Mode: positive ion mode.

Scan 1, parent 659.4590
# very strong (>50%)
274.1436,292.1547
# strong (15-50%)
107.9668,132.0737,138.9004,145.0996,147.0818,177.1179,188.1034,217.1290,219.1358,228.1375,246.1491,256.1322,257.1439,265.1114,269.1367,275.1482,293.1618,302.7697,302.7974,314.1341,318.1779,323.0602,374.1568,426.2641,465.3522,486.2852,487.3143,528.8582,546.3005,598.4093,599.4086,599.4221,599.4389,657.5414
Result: Losses from the precursor: C2H4O2 to 599.4389. It comes off at 8.1 min.

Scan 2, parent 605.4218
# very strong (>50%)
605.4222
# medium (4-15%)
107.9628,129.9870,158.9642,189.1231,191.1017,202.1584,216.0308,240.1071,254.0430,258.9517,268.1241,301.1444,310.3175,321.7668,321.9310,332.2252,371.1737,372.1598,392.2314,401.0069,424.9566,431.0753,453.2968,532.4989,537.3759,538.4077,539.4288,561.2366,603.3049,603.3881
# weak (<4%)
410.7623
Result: Tentative composition C30H62NaO10+. Another ion of the same compound would help confirm this. It comes off at 6.4 min.

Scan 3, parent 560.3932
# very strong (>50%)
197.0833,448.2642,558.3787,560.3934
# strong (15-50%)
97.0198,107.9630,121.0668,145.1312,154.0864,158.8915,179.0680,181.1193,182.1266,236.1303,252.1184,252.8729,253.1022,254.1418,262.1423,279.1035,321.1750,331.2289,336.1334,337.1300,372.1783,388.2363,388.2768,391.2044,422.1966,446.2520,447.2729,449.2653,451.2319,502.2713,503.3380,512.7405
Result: Tentative composition C31H55NNaO6+. This scan alone may not settle the call. It comes off at 7.9 min.

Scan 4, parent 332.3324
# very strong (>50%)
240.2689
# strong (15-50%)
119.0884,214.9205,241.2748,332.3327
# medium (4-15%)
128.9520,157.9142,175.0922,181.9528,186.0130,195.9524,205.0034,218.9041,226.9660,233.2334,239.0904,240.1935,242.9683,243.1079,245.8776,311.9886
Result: [M]+ of C23H42N; a weak lead is Benzyl-dimethyl-tetradecylammonium, CCCCCCCCCCCCCC[N+](C)(C)Cc1ccccc1 or something close to it. It comes off at 6.0 min.

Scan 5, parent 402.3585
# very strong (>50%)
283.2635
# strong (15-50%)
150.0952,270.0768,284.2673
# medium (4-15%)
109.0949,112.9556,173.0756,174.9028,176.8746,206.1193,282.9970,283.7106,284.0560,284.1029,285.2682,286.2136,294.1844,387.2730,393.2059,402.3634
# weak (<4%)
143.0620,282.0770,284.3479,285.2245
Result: Tentative composition C23H48NO4+. This scan alone may not settle the call. Much of the strong signal is not assigned to this ion. It comes off at 5.9 min.

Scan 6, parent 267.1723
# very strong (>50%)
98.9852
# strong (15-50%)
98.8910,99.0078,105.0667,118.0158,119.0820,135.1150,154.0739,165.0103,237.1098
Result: Ion formula C12H28O4P+; adduct and structure open. This scan alone may not settle the call. It comes off at 5.9 min.

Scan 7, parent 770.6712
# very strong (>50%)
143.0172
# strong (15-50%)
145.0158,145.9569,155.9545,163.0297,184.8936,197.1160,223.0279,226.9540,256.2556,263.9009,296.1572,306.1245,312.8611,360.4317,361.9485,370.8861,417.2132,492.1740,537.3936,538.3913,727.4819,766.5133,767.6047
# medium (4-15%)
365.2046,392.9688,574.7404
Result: Tentative composition C49H88NO5+. This scan alone may not settle the call. Much of the strong signal is not assigned to this ion. It comes off at 7.0 min.

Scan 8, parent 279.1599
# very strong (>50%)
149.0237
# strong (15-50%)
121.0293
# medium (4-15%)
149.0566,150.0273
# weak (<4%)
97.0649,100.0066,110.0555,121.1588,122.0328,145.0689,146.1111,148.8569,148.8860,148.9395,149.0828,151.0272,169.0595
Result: C16H23O4+; most likely C16H22O4 as [M+H]+. No structure assigned. This scan alone may not settle the call. It comes off at 6.3 min.
Chance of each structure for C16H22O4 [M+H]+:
  0.30 Dibutyl phthalate, CCCCOC(=O)c1ccccc1C(=O)OCCCC
  0.06 Diisobutyl phthalate, CC(C)COC(=O)c1ccccc1C(=O)OCC(C)C
  0.03 Butyl isobutyl phthalate, CCCCOC(=O)c1ccccc1C(=O)OCC(C)C
  0.61 other

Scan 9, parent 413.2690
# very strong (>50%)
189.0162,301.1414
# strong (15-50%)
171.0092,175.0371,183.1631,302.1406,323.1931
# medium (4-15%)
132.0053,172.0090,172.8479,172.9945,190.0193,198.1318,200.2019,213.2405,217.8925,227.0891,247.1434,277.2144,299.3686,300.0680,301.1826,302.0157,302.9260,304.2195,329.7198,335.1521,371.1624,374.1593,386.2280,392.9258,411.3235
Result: Assigned ions: 301.1414 C16H22NaO4+, 189.0162 C8H6NaO4+. [M+Na]+ of C24H38O4; a weak lead is Dioctyl Phthalate, CCCCCCCCOC(=O)c1ccccc1C(=O)OCCCCCCCC or something close to it. It comes off at 8.1 min.

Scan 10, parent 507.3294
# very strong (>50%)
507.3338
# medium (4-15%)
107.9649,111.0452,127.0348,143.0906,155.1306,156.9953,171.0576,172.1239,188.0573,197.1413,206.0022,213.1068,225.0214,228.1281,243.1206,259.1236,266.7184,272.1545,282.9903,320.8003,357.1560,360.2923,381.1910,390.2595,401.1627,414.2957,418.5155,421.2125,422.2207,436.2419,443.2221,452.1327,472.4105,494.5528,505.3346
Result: Tentative composition C29H47O7+. This scan alone may not settle the call. It comes off at 6.3 min.

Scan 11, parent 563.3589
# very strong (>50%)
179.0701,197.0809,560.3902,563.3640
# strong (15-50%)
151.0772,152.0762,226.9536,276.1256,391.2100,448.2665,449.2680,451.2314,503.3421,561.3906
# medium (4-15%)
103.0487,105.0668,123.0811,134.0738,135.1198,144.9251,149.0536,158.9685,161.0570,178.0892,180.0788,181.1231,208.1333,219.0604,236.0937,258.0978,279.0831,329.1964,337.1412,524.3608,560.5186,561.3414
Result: Losses from the precursor: C2H4O2 to 503.3421. Small ions: 103.0487 C3H7N2O2+. It comes off at 7.9 min.

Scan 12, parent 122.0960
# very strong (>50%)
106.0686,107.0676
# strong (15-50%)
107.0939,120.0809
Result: Ion formula C8H12N+; adduct and structure open. Much of the strong signal is not assigned to this ion. It comes off at 7.5 min.

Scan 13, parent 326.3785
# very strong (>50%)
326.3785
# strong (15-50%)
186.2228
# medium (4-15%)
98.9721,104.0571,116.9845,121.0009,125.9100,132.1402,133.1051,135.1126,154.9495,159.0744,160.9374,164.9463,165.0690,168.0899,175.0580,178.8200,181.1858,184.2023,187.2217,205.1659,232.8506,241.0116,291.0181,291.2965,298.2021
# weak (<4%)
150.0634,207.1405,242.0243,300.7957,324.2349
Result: [M]+ of C22H48N; a weak lead is Didecyl-dimethylammonium, CCCCCCCCCC[N+](C)(C)CCCCCCCCCC or something close to it. It comes off at 6.2 min.

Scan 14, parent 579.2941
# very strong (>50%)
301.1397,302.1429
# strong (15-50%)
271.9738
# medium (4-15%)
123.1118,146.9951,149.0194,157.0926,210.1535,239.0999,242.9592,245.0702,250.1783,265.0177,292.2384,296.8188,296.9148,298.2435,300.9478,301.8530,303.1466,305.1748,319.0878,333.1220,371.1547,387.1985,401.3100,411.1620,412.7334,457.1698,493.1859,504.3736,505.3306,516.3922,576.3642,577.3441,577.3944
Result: Tentative composition C32H44NaO8+. This scan alone may not settle the call. Much of the strong signal is not assigned to this ion. It comes off at 6.3 min.

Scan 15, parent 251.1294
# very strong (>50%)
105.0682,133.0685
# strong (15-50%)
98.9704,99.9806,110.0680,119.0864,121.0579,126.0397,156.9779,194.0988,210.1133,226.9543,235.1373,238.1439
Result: Tentative composition C14H19O4+. This scan alone may not settle the call. Much of the strong signal is not assigned to this ion. It comes off at 6.0 min.

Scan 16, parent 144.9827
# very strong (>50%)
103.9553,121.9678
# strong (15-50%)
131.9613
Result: Reads as chromium adduct ion (CrC2H7NO3+). It comes off at 6.9 min.

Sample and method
MS platform: maXis
Preparation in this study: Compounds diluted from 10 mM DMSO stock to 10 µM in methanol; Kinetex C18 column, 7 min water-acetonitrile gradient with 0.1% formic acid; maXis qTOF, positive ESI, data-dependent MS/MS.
Sample: run type: standard; method: Bruker maXis qTOF, positive ESI, C18 reversed phase LC-MS/MS; material: natural product library compound MLS001047529
Dataset: NIH Natural Products Library
Accession: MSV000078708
